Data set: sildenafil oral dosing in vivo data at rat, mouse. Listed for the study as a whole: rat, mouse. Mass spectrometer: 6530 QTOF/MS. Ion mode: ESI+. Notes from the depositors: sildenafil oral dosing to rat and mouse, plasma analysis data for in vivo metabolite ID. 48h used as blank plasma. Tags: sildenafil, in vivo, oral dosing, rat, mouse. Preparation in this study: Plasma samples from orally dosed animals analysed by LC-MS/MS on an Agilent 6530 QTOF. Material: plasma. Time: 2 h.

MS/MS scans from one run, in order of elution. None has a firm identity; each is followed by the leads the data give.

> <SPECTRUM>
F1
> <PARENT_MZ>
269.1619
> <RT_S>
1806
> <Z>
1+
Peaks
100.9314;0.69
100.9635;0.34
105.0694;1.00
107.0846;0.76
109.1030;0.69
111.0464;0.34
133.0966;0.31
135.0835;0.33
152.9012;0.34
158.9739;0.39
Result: No confident match or formula.

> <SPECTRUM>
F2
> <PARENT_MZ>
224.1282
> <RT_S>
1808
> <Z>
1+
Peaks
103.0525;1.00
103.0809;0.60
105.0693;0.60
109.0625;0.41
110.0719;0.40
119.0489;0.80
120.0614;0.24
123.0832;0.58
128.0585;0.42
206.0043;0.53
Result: Ion formula probably C12H18NO3+. Some main peaks are unassigned, so the spectrum may be mixed.

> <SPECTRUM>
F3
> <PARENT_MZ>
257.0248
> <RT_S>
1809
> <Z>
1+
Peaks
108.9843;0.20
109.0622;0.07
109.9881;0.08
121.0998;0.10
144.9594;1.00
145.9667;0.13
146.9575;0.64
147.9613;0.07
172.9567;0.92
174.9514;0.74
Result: Likely inorganic or metal-containing ion.

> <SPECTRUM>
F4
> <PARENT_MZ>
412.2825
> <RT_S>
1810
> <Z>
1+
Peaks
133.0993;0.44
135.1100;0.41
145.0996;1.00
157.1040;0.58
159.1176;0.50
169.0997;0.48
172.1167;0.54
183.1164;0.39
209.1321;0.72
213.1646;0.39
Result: No annotation.

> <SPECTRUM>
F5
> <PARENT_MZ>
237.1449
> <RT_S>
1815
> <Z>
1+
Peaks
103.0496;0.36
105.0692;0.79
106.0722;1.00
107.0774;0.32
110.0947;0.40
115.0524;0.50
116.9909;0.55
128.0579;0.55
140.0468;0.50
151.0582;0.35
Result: No annotation.

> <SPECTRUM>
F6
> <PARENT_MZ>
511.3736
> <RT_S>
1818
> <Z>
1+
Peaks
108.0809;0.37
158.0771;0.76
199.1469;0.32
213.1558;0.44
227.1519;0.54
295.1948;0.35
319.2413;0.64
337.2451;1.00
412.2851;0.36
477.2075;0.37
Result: By mass alone: 108.0809 C7H10N+.

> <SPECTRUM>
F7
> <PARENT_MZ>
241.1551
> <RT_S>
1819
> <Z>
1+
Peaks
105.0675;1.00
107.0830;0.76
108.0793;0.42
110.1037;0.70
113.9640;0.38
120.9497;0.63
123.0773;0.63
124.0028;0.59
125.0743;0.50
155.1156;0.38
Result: Ion formula probably C12H21N2O3+. This scan alone may not settle the call. Some main peaks are unassigned, so the spectrum may be mixed.

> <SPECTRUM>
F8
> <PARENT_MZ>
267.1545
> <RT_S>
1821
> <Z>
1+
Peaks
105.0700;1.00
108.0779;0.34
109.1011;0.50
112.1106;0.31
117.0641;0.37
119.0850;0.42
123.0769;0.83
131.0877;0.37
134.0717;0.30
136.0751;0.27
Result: By mass alone: 105.0700 C8H9+.

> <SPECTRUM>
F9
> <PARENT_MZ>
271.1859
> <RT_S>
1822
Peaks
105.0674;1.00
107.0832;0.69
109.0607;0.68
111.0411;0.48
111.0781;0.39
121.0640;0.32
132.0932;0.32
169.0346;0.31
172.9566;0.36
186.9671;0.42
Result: No annotation.

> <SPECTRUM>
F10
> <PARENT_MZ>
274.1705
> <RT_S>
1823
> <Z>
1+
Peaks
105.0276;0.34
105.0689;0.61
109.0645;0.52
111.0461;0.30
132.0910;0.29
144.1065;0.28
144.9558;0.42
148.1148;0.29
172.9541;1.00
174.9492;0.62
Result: Unassigned.

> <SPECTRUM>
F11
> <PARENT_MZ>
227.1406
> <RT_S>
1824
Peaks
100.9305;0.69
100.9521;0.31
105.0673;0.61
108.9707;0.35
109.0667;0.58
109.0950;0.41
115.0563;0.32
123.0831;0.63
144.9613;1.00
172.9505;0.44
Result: Unassigned.

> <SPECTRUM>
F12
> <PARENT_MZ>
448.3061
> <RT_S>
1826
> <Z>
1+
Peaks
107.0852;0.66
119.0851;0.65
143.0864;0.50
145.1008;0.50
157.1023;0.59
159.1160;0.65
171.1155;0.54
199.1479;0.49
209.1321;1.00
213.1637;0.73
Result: The ion is C26H42NO5+. This scan alone may not settle the call.
Peaks: 107.0852 C8H11+ | 119.0851 C9H11+ | 143.0864 C11H11+ | 145.1008 C11H13+ | 157.1023 C12H13+ | 199.1479 C15H19+ | 209.1321 C16H17+ | 213.1637 C16H21+

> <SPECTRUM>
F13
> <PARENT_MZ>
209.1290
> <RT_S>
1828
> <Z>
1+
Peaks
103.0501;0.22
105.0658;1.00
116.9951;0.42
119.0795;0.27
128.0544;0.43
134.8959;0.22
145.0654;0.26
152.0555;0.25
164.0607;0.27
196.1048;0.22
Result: Possibly a dimer of the ion at 105.0658. By mass alone: 105.0658 C3H9N2O2+, 103.0501 C3H7N2O2+.

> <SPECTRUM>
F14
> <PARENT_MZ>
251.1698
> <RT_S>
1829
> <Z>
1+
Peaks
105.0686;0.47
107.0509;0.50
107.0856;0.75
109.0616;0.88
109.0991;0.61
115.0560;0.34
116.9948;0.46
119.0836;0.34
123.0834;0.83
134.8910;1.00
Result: No confident match or formula.

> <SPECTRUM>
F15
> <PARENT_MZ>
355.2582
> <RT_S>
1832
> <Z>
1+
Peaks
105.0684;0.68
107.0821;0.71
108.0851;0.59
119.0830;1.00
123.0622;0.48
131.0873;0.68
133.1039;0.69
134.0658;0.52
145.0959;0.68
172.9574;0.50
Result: Unassigned.

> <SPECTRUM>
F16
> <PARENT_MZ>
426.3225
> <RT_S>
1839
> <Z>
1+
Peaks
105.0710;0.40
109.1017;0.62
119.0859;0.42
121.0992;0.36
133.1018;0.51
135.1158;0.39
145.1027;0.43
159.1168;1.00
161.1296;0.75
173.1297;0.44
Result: The ion is C24H44NO5+. Some main peaks are unassigned, so the spectrum may be mixed.

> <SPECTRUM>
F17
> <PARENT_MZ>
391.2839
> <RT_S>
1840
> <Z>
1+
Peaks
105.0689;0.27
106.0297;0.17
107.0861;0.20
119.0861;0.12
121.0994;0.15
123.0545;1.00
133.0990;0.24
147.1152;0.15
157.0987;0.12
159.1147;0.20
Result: Likely formula C24H38O4 ([M+H]+, ion C24H39O4+). Some main peaks are unassigned, so the spectrum may be mixed.

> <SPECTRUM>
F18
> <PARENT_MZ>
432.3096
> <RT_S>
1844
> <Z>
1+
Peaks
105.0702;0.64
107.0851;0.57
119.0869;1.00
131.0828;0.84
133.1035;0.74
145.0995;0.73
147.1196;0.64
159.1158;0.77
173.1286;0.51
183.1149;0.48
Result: The ion is C26H42NO4+. This scan alone may not settle the call. Some main peaks are unassigned, so the spectrum may be mixed.

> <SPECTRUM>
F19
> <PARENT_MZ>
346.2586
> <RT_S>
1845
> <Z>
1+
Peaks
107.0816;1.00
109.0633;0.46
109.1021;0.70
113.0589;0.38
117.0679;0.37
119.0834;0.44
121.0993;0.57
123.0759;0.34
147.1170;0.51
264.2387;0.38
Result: By mass alone: 107.0816 C3H11N2O2+.

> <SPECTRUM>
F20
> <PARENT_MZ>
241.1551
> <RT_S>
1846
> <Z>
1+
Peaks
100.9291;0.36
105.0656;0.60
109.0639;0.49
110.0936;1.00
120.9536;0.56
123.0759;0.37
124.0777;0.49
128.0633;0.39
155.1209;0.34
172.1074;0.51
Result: The ion is C12H21N2O3+. This scan alone may not settle the call. Some main peaks are unassigned, so the spectrum may be mixed.

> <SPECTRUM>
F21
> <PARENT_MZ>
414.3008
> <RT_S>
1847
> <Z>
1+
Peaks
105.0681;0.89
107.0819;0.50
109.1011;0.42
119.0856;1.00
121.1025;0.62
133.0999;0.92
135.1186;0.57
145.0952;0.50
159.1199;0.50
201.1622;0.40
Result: The ion is C26H40NO3+. Some main peaks are unassigned, so the spectrum may be mixed.

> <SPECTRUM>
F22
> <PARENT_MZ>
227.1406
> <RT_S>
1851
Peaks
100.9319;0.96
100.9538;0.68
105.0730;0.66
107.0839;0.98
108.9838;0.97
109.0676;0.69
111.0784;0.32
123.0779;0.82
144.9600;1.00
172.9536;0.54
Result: No confident match or formula.

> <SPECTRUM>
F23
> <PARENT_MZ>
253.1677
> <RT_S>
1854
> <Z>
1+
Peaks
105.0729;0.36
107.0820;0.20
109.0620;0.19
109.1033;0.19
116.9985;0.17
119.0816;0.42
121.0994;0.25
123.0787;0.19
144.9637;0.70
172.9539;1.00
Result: By mass alone: 119.0816 C4H11N2O2+, 107.0820 C3H11N2O2+.

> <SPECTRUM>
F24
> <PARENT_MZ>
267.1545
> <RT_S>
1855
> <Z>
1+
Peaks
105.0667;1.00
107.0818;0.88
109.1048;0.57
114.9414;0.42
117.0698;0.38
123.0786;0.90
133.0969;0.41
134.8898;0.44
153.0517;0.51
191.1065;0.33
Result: By mass alone: 133.0969 C5H13N2O2+, 107.0818 C3H11N2O2+.

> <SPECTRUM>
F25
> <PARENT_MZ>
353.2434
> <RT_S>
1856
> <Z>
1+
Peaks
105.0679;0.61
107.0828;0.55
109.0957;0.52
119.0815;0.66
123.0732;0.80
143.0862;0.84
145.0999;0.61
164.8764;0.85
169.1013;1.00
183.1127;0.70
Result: By mass alone: 119.0815 C4H11N2O2+.

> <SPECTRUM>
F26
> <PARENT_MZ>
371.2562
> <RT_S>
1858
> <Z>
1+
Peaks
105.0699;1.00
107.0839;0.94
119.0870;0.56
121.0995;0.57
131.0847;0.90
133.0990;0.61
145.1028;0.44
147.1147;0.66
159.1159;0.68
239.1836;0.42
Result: By mass alone: 105.0699 C8H9+.

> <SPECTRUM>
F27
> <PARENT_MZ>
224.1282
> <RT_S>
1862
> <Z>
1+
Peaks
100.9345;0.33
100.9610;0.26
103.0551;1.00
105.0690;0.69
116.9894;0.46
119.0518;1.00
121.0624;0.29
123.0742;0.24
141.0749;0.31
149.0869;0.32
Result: Ion formula probably C12H18NO3+. Some main peaks are unassigned, so the spectrum may be mixed.

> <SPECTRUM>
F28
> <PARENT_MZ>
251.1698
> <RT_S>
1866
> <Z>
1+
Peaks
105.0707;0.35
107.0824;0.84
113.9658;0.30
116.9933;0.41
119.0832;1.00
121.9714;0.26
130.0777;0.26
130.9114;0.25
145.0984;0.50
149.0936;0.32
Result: Unknown.

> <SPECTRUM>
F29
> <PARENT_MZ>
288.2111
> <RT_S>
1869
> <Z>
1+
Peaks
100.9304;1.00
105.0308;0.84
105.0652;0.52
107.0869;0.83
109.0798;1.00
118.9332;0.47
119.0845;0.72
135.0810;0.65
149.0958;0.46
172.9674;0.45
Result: No confident match or formula.

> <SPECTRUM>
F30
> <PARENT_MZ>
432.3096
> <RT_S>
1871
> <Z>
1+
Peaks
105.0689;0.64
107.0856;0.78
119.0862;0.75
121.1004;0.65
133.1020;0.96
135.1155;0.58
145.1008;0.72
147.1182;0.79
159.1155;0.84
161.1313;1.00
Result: Ion formula probably C26H42NO4+. Another ion of the same compound would help confirm this.

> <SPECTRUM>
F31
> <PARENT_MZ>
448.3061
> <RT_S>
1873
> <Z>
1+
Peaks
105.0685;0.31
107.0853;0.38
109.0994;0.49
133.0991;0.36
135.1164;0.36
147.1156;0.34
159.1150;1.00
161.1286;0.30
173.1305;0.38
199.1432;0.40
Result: Ion formula probably C26H42NO5+. Some main peaks are unassigned, so the spectrum may be mixed.

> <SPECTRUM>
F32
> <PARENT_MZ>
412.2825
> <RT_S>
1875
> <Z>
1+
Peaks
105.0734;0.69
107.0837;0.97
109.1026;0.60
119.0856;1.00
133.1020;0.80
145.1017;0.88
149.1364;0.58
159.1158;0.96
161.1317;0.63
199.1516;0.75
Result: By mass alone: 145.1017 C11H13+, 119.0856 C9H11+.

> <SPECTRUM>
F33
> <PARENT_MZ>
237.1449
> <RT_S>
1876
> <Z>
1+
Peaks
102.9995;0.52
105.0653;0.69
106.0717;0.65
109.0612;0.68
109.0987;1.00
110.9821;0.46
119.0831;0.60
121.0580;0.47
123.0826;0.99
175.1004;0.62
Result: Unassigned.

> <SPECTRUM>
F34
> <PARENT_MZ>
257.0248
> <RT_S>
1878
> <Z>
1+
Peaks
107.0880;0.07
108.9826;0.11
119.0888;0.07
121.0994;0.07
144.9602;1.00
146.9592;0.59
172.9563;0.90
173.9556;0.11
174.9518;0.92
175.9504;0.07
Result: Likely inorganic or metal-containing ion.
